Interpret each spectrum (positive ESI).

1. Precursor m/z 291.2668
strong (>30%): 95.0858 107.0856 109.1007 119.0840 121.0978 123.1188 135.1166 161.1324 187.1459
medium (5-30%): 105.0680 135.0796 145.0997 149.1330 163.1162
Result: The ion is C20H35O+. Some main peaks are unassigned, so the spectrum may be mixed. Eluted at 477 s.

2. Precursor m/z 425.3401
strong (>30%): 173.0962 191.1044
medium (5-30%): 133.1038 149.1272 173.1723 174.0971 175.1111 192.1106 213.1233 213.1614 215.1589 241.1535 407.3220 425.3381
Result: The ion is C29H45O2+. Some main peaks are unassigned, so the spectrum may be mixed. Eluted at 479 s.

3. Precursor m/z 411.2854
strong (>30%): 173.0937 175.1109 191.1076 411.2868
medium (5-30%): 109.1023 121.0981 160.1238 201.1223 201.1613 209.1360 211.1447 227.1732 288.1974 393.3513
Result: By mass alone: 109.1023 C8H13+. No confident formula. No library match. Eluted at 477 s.

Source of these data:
Organism or sample type: Oculina patagonica
Mass spectrometer: maXis
Study design: Oculina patagonica corals and the pathogens Vibrio mediterranei and Vibrio coralliilyticus were studied alone and together, in petri-dish cultures and in coral experiments at 20 and 28 °C. Corals were uninfected, infected, or exposed to vibrios enclosed in dialysis membranes. The aim was to see how Vibrio competition changes coral metabolomes.
Method: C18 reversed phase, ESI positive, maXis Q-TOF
Treatment: coral with the two vibrios in the same membrane
Setting: 28 °C
Material: coral tissue
Project: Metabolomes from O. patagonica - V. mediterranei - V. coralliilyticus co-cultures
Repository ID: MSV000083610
